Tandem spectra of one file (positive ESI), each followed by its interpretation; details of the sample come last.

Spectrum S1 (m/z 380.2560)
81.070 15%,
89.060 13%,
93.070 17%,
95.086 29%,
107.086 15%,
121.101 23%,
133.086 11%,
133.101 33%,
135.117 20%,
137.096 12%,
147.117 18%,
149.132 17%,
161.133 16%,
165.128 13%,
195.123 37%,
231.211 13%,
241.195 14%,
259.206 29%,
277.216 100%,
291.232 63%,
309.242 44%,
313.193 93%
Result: By mass alone: 165.128 C11H17O+, 161.133 C12H17+, 149.132 C11H17+, 147.117 C11H15+, 137.096 C9H13O+, 135.117 C10H15+, 133.101 C10H13+, 133.086 C6H13O3+, 121.101 C9H13+, 107.086 C8H11+, 95.086 C7H11+, 93.070 C7H9+, 89.060 C4H9O2+, 81.070 C6H9+. Ranked ion formulas (unconfirmed): C18H39NO5P+ (score 0.40, explains 100%). Retention time: 22.2 min.

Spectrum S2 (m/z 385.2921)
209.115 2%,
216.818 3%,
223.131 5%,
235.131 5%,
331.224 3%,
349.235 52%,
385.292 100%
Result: Tentative composition C20H42NaO5+. This ion alone may not settle the call. Retention time: 22.3 min.

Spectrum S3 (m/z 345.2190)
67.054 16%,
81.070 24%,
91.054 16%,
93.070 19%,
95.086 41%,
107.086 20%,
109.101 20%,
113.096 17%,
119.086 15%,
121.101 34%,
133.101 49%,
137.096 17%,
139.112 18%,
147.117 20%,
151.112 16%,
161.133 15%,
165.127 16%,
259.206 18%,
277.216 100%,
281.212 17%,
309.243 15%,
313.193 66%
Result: Losses from the precursor: CH4O to 313.193, HCl to 309.243. By mass alone: 165.127 C11H17O+, 161.133 C12H17+, 151.112 C10H15O+, 147.117 C11H15+, 139.112 C9H15O+, 137.096 C9H13O+, 133.101 C10H13+, 121.101 C9H13+, 119.086 C9H11+, 113.096 C7H13O+, 109.101 C8H13+, 107.086 C8H11+, 95.086 C7H11+, 93.070 C7H9+, 91.054 C7H7+, 81.070 C6H9+, 67.054 C5H7+. Ranked ion formulas (unconfirmed): C18H34O4P+ (score 0.21, explains 96%); C20H34KO2+ (score 0.12, explains 92%). Retention time: 22.2 min.

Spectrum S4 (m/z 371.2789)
71.086 52% [C5H11+],
83.085 14% [C6H11+],
91.058 8%,
95.086 8% [C7H11+],
97.101 16% [C7H13+],
99.080 100% [C6H11O+],
107.086 9% [C8H11+],
109.101 13% [C8H13+],
115.112 13% [C7H15O+],
119.086 12% [C9H11+],
125.096 32% [C8H13O+],
137.096 40% [C9H13O+],
169.122 14% [C10H17O2+],
201.149 22% [C11H21O3+ (loss of C10H18O2)],
203.128 34% [C10H19O4+ (loss of C11H20O)],
209.154 16% [C13H21O2+ (loss of C8H18O3)],
217.973 9%,
275.201 24% [C18H27O2+ (loss of C3H12O3)],
285.010 9%,
307.227 98% [C19H31O3+ (loss of C2H8O2)],
339.253 30% [C20H35O4+ (loss of CH4O)],
371.278 31% [C21H39O5+ precursor]
Result: Ion C21H39O5+, likely [M+H]+ of C21H38O5; structure open. Retention time: 22.4 min.

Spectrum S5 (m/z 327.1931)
71.086 7% [C5H11+],
81.070 10% [C6H9+],
93.070 7% [C7H9+],
95.086 8% [C7H11+],
97.101 7% [C7H13+],
98.984 9%,
107.086 10% [C8H11+],
113.096 7% [C7H13O+],
119.086 7% [C9H11+],
121.101 8% [C9H13+],
125.096 10% [C8H13O+],
133.101 7% [C10H13+ (loss of C9H15NaO3)],
135.117 9% [C10H15+ (loss of C9H13NaO3)],
147.117 11% [C11H15+ (loss of C8H13NaO3)],
149.133 10% [C11H17+ (loss of C8H11NaO3)],
165.128 18% [C11H17O+ (loss of C8H11NaO2)],
203.128 9%,
263.201 8% [C17H27O2+ (loss of C2HNaO)],
277.216 52%,
295.227 11%,
309.243 23%,
327.194 100% [C19H28NaO3+ precursor]
Result: The ion is C19H28NaO3+. This ion alone may not settle the call. Retention time: 22.0 min.

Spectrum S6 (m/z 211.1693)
55.055 29% [C4H7+ (loss of C9H16O2)],
67.054 23% [C5H7+ (loss of C8H16O2)],
69.070 46% [C5H9+ (loss of C8H14O2)],
81.070 50% [C6H9+ (loss of C7H14O2)],
83.086 43% [C6H11+ (loss of C7H12O2)],
93.070 16% [C7H9+ (loss of C6H14O2)],
95.086 100% [C7H11+ (loss of C6H12O2)],
97.101 28% [C7H13+ (loss of C6H10O2)],
105.070 15% [C8H9+ (loss of C5H14O2)],
107.086 17% [C8H11+ (loss of C5H12O2)],
109.101 67% [C8H13+ (loss of C5H10O2)],
119.086 31%,
123.081 15% [C8H11O+ (loss of C5H12O)],
133.101 38% [C10H13+ (loss of C3H10O2)],
137.096 20% [C9H13O+ (loss of C4H10O)],
147.117 13% [C11H15+ (loss of C2H8O2)],
149.133 14% [C11H17+ (loss of C2H6O2)],
151.148 20% [C11H19+ (loss of C2H4O2)],
161.133 15% [C12H17+ (loss of CH6O2)],
175.148 41% [C13H19+ (loss of 2 H2O)],
179.143 13% [C12H19O+ (loss of CH4O)],
193.159 14% [C13H21O+ (loss of H2O)]
Result: Likely the lipid FA 13:1;O (C13H24O3, [M+H-H2O]+). Retention time: 22.6 min.

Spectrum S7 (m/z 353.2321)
83.086 13% [C6H11+],
95.086 22% [C7H11+],
146.131 16%,
147.117 13% [C11H15+],
148.936 13%,
153.012 13%,
177.091 17% [C11H13O2+ (loss of C9H20O3)],
187.111 15%,
216.266 50%,
230.809 15%,
261.185 30% [C17H25O2+ (loss of C3H8O3)],
289.181 100% [C18H25O3+ (loss of C2H8O2)],
303.232 15%,
304.169 32%,
321.206 46% [C19H29O4+ (loss of CH4O)],
324.858 14%,
353.233 62% [C20H33O5+ precursor]
Result: Tentative composition C20H33O5+. Retention time: 22.4 min.

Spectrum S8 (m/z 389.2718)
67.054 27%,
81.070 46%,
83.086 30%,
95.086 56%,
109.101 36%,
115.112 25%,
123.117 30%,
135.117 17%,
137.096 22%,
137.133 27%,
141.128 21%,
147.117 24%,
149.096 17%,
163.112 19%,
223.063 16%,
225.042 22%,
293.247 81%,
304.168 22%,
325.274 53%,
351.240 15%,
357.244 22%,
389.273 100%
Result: By mass alone: 163.112 C11H15O+, 149.096 C10H13O+, 147.117 C11H15+, 141.128 C9H17O+, 137.133 C10H17+, 137.096 C9H13O+, 135.117 C10H15+, 123.117 C9H15+, 115.112 C7H15O+, 109.101 C8H13+, 95.086 C7H11+, 83.086 C6H11+, 81.070 C6H9+, 67.054 C5H7+. Retention time: 22.2 min.

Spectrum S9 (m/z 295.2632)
67.054 28% [C5H7+],
69.070 31% [C5H9+],
81.070 54% [C6H9+],
83.086 43% [C6H11+],
95.086 59% [C7H11+],
97.101 37% [C7H13+ (loss of C12H22O2)],
109.101 56% [C8H13+ (loss of C11H22O2)],
119.086 34% [C9H11+ (loss of C10H24O2)],
121.101 38% [C9H13+ (loss of C10H22O2)],
123.117 33% [C9H15+ (loss of C10H20O2)],
133.101 60% [C10H13+ (loss of C9H22O2)],
135.117 37% [C10H15+ (loss of C9H20O2)],
137.096 30% [C9H13O+ (loss of C10H22O)],
147.117 39% [C11H15+ (loss of C8H20O2)],
149.133 43% [C11H17+ (loss of C8H18O2)],
161.133 46% [C12H17+ (loss of C7H18O2)],
163.148 27% [C12H19+ (loss of C7H16O2)],
175.148 28%,
245.226 100% [C18H29+ (loss of CH6O2)],
263.201 68%,
263.237 78% [C18H31O+ (loss of CH4O)],
277.217 88%
Result: A weak lead: FA 18:1;O methyl ester, C19H36O3, [M+H-H2O]+. Retention time: 22.1 min.

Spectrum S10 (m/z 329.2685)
69.070 77% [C5H9+],
71.086 21% [C5H11+],
81.070 44% [C6H9+],
95.086 100% [C7H11+],
97.101 22% [C7H13+],
107.086 19% [C8H11+],
111.117 39% [C8H15+],
121.101 24% [C9H13+],
123.080 43% [C8H11O+],
123.117 24% [C9H15+],
125.096 31% [C8H13O+],
141.091 24% [C8H13O2+ (loss of C11H24O2)],
141.127 61% [C9H17O+ (loss of C10H20O3)],
143.143 30% [C9H19O+ (loss of C10H18O3)],
159.102 67% [C8H15O3+ (loss of C11H22O)],
173.117 34% [C9H17O3+ (loss of C10H20O)],
189.112 18% [C9H17O4+ (loss of C10H20)],
209.190 31% [C14H25O+ (loss of C5H12O3)],
237.185 21%,
265.180 31%,
279.232 75% [C18H31O2+ (loss of CH6O2)],
283.191 83%
Result: Ion C19H37O4+, likely [M+H]+ of C19H36O4; structure open. Retention time: 22.1 min.

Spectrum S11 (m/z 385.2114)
223.131 6% [C11H20NaO3+ (loss of C8H15ClO)],
235.131 13% [C12H20NaO3+ (loss of C7H15ClO)],
349.235 100% [C19H34NaO4+ (loss of HCl)],
385.213 42% [C19H35ClNaO4+ precursor]
Result: Ion C19H35ClNaO4+, likely [M+Na]+ of C19H35ClO4; structure open. Retention time: 22.2 min.

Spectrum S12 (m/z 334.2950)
69.070 14% [C5H9+],
81.070 16% [C6H9+],
83.086 19% [C6H11+],
95.086 20% [C7H11+],
97.101 19% [C7H13+],
109.101 19% [C8H13+],
111.117 12% [C8H15+],
113.096 10% [C7H13O+],
133.101 15% [C10H13+],
135.117 13% [C10H15+ (loss of C8H25NO4)],
137.096 21% [C9H13O+ (loss of C9H27NO3)],
137.133 15% [C10H17+ (loss of C8H23NO4)],
147.117 15% [C11H15+ (loss of C7H25NO4)],
151.148 16% [C11H19+ (loss of C7H21NO4)],
161.132 15% [C12H17+ (loss of C6H23NO4)],
193.195 10%,
216.759 10%,
217.195 92% [C16H25+ (loss of C2H15NO4)],
235.206 100% [C16H27O+ (loss of C2H13NO3)],
267.232 50% [C17H31O2+ (loss of CH9NO2)],
271.227 14% [C16H31O3+ (loss of C2H9NO)],
299.258 70% [C18H35O3+ (loss of H2O + NH3)]
Result: Tentatively methyl 10-hydroxy-9-methoxyhexadecanoate, CCCCCCC(O)C(CCCCCCCC(=O)OC)OC or a related isomer (C18H36O4, [M+NH4]+). Retention time: 22.5 min.
Possible structures for C18H36O4 [M+NH4]+ (probability): methyl 10-hydroxy-9-methoxyhexadecanoate, CCCCCCC(O)C(CCCCCCCC(=O)OC)OC 0.27 | other 0.73

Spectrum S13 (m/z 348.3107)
69.070 14% [C5H9+],
81.070 22% [C6H9+],
83.086 21% [C6H11+],
95.086 25% [C7H11+],
97.101 39% [C7H13+],
109.101 22% [C8H13+],
111.117 17% [C8H15+],
121.101 10% [C9H13+],
123.117 17% [C9H15+],
133.101 13% [C10H13+],
135.117 13% [C10H15+],
137.133 10% [C10H17+],
141.127 23% [C9H17O+],
147.117 12% [C11H15+],
155.143 20% [C10H19O+ (loss of C9H23NO3)],
161.133 19% [C12H17+ (loss of C7H25NO4)],
165.128 10% [C11H17O+ (loss of C8H25NO3)],
245.226 44% [C18H29+ (loss of CH13NO4)],
263.237 56% [C18H31O+ (loss of CH11NO3)],
281.248 53% [C18H33O2+ (loss of CH9NO2)],
299.258 100% [C18H35O3+ (loss of CH7NO)],
313.274 17% [C19H37O3+ (loss of H2O + NH3)]
Result: Ion C19H42NO4+, likely [M+NH4]+ of C19H38O4; structure open. Retention time: 22.6 min.
Possible structures for C19H38O4 [M+NH4]+ (probability): 10-hydroxy-9-methoxyoctadecanoic acid, CCCCCCCCC(O)C(CCCCCCCC(=O)O)OC 0.10 | 9-hydroxy-10-methoxyoctadecanoic acid, CCCCCCCCC(OC)C(O)CCCCCCCC(=O)O 0.06 | other 0.84

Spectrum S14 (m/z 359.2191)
93.070 5% [C7H9+],
95.086 6% [C7H11+],
105.069 4% [C8H9+],
107.086 6% [C8H11+],
119.086 5% [C9H11+],
135.117 5% [C10H15+],
138.969 6%,
147.117 4% [C11H15+],
157.101 4% [C12H13+],
171.117 4% [C13H15+ (loss of C7H17NaO4)],
235.169 12% [C15H23O2+ (loss of C5H9NaO2)],
239.178 4%,
263.163 4%,
277.216 10% [C18H29O2+ (loss of C2H3NaO2)],
292.235 4%,
299.199 4% [C18H28NaO2+ (loss of C2H4O2)],
304.162 5%,
309.241 8%,
313.198 4%,
319.201 4%,
340.120 4%,
359.220 100% [C20H32NaO4+ precursor]
Result: Ion C20H32NaO4+, likely [M+Na]+ of C20H32O4; structure open. Retention time: 22.1 min.

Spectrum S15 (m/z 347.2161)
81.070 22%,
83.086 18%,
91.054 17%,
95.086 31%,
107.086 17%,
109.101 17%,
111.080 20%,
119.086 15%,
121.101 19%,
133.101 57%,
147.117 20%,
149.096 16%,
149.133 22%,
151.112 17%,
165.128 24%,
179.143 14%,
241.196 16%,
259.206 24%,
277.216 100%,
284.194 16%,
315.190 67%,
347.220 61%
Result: Losses from the precursor: CH4O to 315.190. By mass alone: 165.128 C11H17O+, 151.112 C10H15O+, 149.133 C11H17+, 149.096 C10H13O+, 147.117 C11H15+, 133.101 C10H13+, 121.101 C9H13+, 119.086 C9H11+, 111.080 C7H11O+, 109.101 C8H13+, 107.086 C8H11+, 95.086 C7H11+, 91.054 C7H7+, 83.086 C6H11+, 81.070 C6H9+. Retention time: 22.1 min.

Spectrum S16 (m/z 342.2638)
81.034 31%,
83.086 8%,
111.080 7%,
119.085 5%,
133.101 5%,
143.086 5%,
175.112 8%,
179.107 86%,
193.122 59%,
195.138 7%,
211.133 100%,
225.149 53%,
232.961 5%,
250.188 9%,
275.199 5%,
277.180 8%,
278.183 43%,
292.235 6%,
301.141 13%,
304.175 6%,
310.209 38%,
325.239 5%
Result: By mass alone: 119.085 C9H11+, 111.080 C7H11O+, 83.086 C6H11+, 81.034 C5H5O+. Ranked ion formulas (unconfirmed): C19H36NO4+ (score 0.40, explains 55%). Retention time: 22.3 min.

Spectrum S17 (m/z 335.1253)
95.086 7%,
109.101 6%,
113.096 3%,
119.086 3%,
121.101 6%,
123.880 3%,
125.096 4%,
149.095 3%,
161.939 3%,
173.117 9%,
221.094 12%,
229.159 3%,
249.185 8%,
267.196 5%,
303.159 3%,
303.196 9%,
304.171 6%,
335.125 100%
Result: The ion is C19H20NaO4+. This ion alone may not settle the call. Retention time: 22.1 min.

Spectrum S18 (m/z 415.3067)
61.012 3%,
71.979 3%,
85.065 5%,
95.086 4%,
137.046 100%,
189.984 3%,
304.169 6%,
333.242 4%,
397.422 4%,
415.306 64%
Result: By mass alone: 137.046 C5H5N4O+, 85.065 C5H9O+. Ranked ion formulas (unconfirmed): C24H39N4O2+ (score 0.29, explains 55%). Retention time: 22.5 min.

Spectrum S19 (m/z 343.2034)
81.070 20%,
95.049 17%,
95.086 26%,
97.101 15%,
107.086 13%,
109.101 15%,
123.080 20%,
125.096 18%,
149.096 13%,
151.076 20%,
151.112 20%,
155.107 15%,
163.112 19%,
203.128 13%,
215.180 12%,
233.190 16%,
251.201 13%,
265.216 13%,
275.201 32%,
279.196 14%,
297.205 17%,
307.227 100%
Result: Losses from the precursor: HCl to 307.227. By mass alone: 163.112 C11H15O+, 155.107 C9H15O2+, 151.112 C10H15O+, 151.076 C9H11O2+, 149.096 C10H13O+, 125.096 C8H13O+, 123.080 C8H11O+, 109.101 C8H13+, 107.086 C8H11+, 97.101 C7H13+, 95.086 C7H11+, 95.049 C6H7O+, 81.070 C6H9+. Retention time: 22.2 min.

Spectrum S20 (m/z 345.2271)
81.070 23% [C6H9+],
83.086 34% [C6H11+],
93.070 17% [C7H9+],
95.086 28% [C7H11+],
107.086 22% [C8H11+],
109.101 18% [C8H13+],
111.080 34% [C7H11O+],
113.096 31% [C7H13O+],
121.101 20% [C9H13+],
133.101 82% [C10H13+],
137.096 23% [C9H13O+],
147.117 26% [C11H15+ (loss of C7H18O6)],
149.133 17% [C11H17+ (loss of C7H16O6)],
151.112 32% [C10H15O+ (loss of C8H18O5)],
165.091 29% [C10H13O2+ (loss of C8H20O4)],
165.127 35% [C11H17O+ (loss of C7H16O5)],
189.112 17% [C9H17O4+ (loss of C9H16O2)],
249.185 31% [C16H25O2+ (loss of C2H8O4)],
259.206 18%,
277.216 100%,
281.211 37% [C17H29O3+ (loss of CH2O2 + H2O)],
313.194 37%
Result: Ion C18H33O6+, likely [M+H]+ of C18H32O6; structure open. Retention time: 22.1 min.

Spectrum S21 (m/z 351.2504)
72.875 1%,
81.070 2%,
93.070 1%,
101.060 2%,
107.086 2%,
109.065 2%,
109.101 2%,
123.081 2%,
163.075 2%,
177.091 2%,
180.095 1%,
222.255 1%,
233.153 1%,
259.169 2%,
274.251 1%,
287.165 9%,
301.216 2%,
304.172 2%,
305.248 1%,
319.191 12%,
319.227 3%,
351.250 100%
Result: Tentative composition C19H36NaO4+. Retention time: 22.1 min.

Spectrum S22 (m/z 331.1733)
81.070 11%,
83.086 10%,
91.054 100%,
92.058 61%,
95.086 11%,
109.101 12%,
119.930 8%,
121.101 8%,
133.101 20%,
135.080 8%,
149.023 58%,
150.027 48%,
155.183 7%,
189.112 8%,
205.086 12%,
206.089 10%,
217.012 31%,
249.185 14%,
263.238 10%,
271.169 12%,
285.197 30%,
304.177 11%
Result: [M+NH4]+ of C19H20O4; probably Benzyl butyl phthalate, CCCCOC(=O)c1ccccc1C(=O)OCc1ccccc1 or a near isomer. The selected precursor is its M+1 isotope peak. Retention time: 22.0 min.

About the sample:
Listed for the study as a whole: Synechococcus, environmental samples
Instrument: Q Exactive HF
Preparation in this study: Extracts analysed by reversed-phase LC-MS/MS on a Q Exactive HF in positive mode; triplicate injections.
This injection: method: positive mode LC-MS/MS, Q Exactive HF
Project: DOM Interlab-LCMS 2021 - Lab24
Keywords: InterLab Study, DOM
